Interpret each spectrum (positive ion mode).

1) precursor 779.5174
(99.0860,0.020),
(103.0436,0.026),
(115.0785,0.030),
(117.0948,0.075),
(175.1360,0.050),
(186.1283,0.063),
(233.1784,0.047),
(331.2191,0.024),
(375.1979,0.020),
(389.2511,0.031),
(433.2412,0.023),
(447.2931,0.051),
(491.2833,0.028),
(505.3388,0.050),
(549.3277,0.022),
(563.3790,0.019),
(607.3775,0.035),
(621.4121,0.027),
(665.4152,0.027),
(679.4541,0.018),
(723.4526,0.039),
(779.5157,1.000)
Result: Losses from the precursor: C4H8 to 723.4526. Formula: undetermined. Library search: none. Eluted at 8.9 min.

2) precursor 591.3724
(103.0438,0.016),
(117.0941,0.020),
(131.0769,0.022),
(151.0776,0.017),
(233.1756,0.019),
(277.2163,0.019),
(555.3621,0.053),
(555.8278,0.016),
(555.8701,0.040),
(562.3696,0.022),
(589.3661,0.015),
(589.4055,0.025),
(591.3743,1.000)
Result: Best ion formula, uncertain: C30H56O9P+. This ion alone may not settle the call. Eluted at 7.3 min.

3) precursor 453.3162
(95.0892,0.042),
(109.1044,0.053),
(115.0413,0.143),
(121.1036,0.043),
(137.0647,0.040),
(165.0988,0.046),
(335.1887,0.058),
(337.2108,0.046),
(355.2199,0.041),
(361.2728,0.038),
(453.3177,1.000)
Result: Best ion formula, uncertain: C24H46NaO6+. A better scan would help confirm this. Eluted at 6.9 min.

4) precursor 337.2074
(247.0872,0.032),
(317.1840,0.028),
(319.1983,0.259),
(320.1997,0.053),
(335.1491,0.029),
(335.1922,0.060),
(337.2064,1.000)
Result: Losses from the precursor: H2O to 319.1983. Tentative formulas, best first: C17H29N4OS+ (score 0.63, explains 61%). Top candidate: [M+H]+ of C17H28N4OS. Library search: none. Eluted at 6.8 min.

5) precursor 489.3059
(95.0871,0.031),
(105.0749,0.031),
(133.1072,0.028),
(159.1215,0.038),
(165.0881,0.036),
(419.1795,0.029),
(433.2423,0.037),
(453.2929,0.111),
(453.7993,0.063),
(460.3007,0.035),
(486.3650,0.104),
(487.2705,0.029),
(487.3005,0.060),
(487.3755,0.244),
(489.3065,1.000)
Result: Losses from the precursor: C4H8 to 433.2423. Formula: undetermined. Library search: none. Eluted at 6.8 min.

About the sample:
MS platform: impact
Study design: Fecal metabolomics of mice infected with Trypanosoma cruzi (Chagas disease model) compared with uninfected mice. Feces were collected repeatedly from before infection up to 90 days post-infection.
Run type: pooled QC
Method: LC-MS C18 positive ESI, maXis Impact
